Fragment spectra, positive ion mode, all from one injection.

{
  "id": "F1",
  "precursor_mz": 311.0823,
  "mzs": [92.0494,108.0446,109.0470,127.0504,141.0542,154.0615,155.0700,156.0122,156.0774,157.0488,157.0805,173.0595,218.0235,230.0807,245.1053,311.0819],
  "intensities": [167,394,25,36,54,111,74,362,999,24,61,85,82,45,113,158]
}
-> [M+H]+ of C12H14N4O4S, probably Sulfadimethoxine, COc1cc(NS(=O)(=O)c2ccc(N)cc2)nc(OC)n1. Class: Benzene and substituted derivatives. Confidence 0.79. Retention time: 3.9 min.
Possible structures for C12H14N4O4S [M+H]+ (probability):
Sulfadimethoxine, COc1cc(NS(=O)(=O)c2ccc(N)cc2)nc(OC)n1, p=79%
sulphamoprine, COc1cc(OC)nc(NS(=O)(=O)c2ccc(N)cc2)n1, p=9%
Sulfadoxine, COc1ncnc(NS(=O)(=O)c2ccc(N)cc2)c1OC, p=5%
other, p=7%

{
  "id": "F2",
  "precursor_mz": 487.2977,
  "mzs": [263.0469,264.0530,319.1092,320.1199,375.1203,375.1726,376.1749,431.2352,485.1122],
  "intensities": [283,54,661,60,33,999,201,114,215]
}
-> Tentatively CC(C)(C)c1cc2c(c(C(C)(C)C)c1)OP(=O)(O)Oc1c(cc(C(C)(C)C)cc1C(C)(C)C)C2 (C29H43O4P, [M+H]+). Class: Organic phosphoric acids and derivatives. Confidence 0.58. Retention time: 7.8 min.
Possible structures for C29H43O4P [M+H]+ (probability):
CC(C)(C)c1cc2c(c(C(C)(C)C)c1)OP(=O)(O)Oc1c(cc(C(C)(C)C)cc1C(C)(C)C)C2, p=58%
other, p=42%

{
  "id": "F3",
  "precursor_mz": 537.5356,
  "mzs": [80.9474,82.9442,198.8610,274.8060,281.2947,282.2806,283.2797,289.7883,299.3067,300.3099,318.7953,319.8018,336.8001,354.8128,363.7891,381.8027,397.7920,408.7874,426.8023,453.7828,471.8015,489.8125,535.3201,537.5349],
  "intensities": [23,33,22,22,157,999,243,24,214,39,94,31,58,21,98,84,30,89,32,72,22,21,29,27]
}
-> [M+H]+ of C34H68N2O2; a weak lead is N-[2-(hexadecanoylamino)ethyl]hexadecanamide, CCCCCCCCCCCCCCCC(=O)NCCNC(=O)CCCCCCCCCCCCCCC or something close to it. A better scan would help confirm this. Confidence 0.56. Retention time: 11.4 min.
Possible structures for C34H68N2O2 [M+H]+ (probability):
N-[2-(hexadecanoylamino)ethyl]hexadecanamide, CCCCCCCCCCCCCCCC(=O)NCCNC(=O)CCCCCCCCCCCCCCC, p=56%
other, p=44%

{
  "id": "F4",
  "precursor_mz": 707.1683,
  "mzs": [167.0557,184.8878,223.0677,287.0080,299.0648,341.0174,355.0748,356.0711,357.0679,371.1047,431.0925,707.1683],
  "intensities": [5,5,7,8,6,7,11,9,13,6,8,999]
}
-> Reads as siloxane background ion. A better scan would help confirm this. Confidence 0.93. Retention time: 9.6 min.

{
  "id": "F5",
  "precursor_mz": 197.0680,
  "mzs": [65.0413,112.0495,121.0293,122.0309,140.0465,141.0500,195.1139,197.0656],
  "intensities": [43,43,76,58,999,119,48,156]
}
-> Tentatively 1,7-dimethyluric acid, Cn1c(=O)[nH]c2[nH]c(=O)n(C)c2c1=O (C7H8N4O3, [M+H]+). Class: Imidazopyrimidines. Confidence 0.57. Retention time: 0.9 min.
Possible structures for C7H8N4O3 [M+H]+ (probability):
1,7-dimethyluric acid, Cn1c(=O)[nH]c2[nH]c(=O)n(C)c2c1=O, p=57%
6,8-dihydroxy-3,7-dimethylpurin-2-one, Cn1c(=O)[nH]c(=O)c2c1[nH]c(=O)n2C, p=3%
other, p=40%

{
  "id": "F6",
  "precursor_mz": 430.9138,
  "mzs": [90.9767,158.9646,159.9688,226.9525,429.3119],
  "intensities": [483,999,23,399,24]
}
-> Reads as inorganic or metal-containing ion. Confidence 0.80. Retention time: 12.1 min.

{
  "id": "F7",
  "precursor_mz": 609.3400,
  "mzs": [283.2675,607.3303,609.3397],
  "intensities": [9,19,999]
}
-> Best ion formula, uncertain: C34H50NaO8+. A better scan would help confirm this. Retention time: 7.5 min.

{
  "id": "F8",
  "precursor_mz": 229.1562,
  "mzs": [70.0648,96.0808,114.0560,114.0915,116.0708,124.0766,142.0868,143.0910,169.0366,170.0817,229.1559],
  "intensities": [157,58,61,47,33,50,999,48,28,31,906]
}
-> Tentatively Tmap, CC(C(=O)N1CCCC1C(=O)[O-])[N+](C)(C)C (C11H21N2O3, [M]+). Confidence 0.68. Retention time: 0.3 min.
Possible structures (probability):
Tmap, CC(C(=O)N1CCCC1C(=O)[O-])[N+](C)(C)C as [M]+, p=68%
C[N+](C)(C)CCC(=O)N1CCCC1C(=O)O as [M]+ (in silico), p=3%
other, p=29%

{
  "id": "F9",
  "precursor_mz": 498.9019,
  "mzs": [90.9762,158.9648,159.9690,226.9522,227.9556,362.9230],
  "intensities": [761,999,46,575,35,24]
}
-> Probably not a sample metabolite as such: salt cluster ion, C7H3O10F6Na6+. Confidence 0.96. Retention time: 12.1 min.

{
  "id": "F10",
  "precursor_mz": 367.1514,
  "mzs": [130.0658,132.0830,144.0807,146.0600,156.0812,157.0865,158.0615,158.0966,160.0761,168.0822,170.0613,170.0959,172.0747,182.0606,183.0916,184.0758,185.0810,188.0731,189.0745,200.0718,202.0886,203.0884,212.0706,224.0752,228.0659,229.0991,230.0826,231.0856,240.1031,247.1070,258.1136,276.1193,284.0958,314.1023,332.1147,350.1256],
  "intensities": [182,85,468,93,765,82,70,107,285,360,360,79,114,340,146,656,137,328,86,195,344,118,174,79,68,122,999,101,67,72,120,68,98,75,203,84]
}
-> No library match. Ranked ion formulas (unconfirmed): C17H23N2O7+ (100% of fragment height). Neutral losses: H2O + NH3 to 332.1147. Retention time: 0.5 min.

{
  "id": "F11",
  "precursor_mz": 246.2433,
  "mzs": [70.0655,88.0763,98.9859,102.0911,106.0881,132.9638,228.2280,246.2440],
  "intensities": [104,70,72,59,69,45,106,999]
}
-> Composition C14H32NO2+; not identified further. Confidence 1.00. Retention time: 4.6 min.

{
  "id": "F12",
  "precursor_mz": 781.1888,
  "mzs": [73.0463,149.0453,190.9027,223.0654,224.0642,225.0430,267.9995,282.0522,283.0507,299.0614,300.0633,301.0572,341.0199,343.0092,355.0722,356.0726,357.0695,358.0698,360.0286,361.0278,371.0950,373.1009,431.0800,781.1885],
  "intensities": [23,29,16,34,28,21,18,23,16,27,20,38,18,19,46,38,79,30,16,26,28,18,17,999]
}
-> Reads as siloxane background ion. A better scan would help confirm this. Confidence 0.93. Retention time: 10.1 min.

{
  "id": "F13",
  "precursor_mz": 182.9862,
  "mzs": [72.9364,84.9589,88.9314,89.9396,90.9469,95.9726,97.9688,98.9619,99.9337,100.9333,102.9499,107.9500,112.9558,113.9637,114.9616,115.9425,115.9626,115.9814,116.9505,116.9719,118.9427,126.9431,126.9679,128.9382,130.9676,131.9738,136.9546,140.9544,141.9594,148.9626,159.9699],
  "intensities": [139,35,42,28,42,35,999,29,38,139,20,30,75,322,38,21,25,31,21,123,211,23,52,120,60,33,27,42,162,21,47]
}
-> Reads as inorganic or metal-containing ion. Confidence 0.80. Retention time: 12.4 min.

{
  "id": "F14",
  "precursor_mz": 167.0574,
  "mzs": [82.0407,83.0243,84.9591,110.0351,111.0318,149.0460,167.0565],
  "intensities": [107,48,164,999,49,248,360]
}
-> Tentatively 1-Methylxanthine, Cn1c(=O)[nH]c2nc[nH]c2c1=O (C6H6N4O2, [M+H]+). Confidence 0.52. Retention time: 0.5 min.
Possible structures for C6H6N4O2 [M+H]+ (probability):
1-Methylxanthine, Cn1c(=O)[nH]c2nc[nH]c2c1=O, p=52%
3-imino-5-methylpyrrolo[3,4-c]pyrazole-4,6-diol, Cn1c(O)c2c(c1O)C(=N)N=N2, p=10%
5-hydroxy-4,7-dihydro-1H-imidazo[4,5-e][1,4]diazepin-8-one, O=C1NC=C(O)Nc2nc[nH]c21, p=5%
other, p=33%

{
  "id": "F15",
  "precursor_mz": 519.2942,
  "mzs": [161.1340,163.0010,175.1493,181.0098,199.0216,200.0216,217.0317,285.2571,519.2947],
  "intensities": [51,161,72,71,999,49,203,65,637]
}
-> [M+Na]+ of C27H44O8; probably Pregnanediol glucuronide, CC(O)C1CCC2C3CCC4CC(OC5OC(C(=O)O)C(O)C(O)C5O)CCC4(C)C3CCC12C or a near isomer. Class: Steroids and steroid derivatives. Confidence 0.71. Retention time: 5.1 min.
Possible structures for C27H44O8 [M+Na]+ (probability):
Pregnanediol glucuronide, CC(O)C1CCC2C3CCC4CC(OC5OC(C(=O)O)C(O)C(O)C5O)CCC4(C)C3CCC12C, p=71%
other, p=29%

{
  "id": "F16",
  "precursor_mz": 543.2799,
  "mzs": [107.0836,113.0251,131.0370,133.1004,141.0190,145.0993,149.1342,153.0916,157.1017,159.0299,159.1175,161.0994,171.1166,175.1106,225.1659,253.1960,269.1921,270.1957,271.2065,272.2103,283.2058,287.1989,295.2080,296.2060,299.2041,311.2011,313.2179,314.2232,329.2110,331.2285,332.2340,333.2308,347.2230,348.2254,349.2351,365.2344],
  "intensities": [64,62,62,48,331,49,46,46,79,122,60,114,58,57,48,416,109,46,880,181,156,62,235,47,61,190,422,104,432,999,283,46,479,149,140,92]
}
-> C27H43O11+; most likely C27H42O11 as [M+H]+. No structure assigned. Confidence 0.73. Retention time: 4.0 min.
Possible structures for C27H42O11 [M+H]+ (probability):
Cortolone-3-glucuronide, CC12CC(OC3OC(C(=O)O)C(O)C(O)C3O)CCC1CCC1C2C(=O)CC2(C)C1CCC2(O)C(O)CO, p=27%
CC12CCC(O)CC1CCC1C2C(O)CC2(C)C1CCC2(O)C(=O)COC1OC(C(=O)O)C(O)C(O)C1O, p=10%
CC12CCC(OC3OC(C(=O)O)C(O)C(O)C3O)CC1CCC1C2C(=O)CC2(C)C1CCC2(O)C(O)CO, p=9%
CC12CCC(O)CC1CCC1C2C(=O)CC2(C)C1CCC2(OC(=O)C(O)C(O)C(O)C(O)CO)C(=O)CO, p=5%
other, p=49%

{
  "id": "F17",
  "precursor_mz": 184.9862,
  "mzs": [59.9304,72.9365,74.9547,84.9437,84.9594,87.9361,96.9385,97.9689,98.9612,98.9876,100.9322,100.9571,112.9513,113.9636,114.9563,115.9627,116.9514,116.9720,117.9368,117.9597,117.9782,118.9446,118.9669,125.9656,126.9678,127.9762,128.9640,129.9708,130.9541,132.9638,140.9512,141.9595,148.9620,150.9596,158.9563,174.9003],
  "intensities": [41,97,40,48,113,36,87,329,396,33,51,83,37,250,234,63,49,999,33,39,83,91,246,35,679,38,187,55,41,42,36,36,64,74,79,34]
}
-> Reads as inorganic or metal-containing ion. Confidence 0.80. Retention time: 12.2 min.

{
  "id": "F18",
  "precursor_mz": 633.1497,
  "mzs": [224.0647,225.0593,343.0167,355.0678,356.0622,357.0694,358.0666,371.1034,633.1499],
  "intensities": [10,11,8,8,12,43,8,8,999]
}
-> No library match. Ranked ion formulas (unconfirmed): C29H29O16+ (100% of fragment height). Retention time: 9.1 min.

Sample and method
Source: Homo sapiens
MS platform: maXis
Preparation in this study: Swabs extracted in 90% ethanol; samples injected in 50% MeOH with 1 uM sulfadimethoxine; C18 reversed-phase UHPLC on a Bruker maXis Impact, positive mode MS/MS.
Material: urine
Treatment: before probiotic supplement
Method: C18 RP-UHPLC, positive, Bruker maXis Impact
Clinical group: pregnant
Project: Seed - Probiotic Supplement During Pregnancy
Tags: vaginal swabs, rectal swabs, urine, probiotic, pregnant
Repository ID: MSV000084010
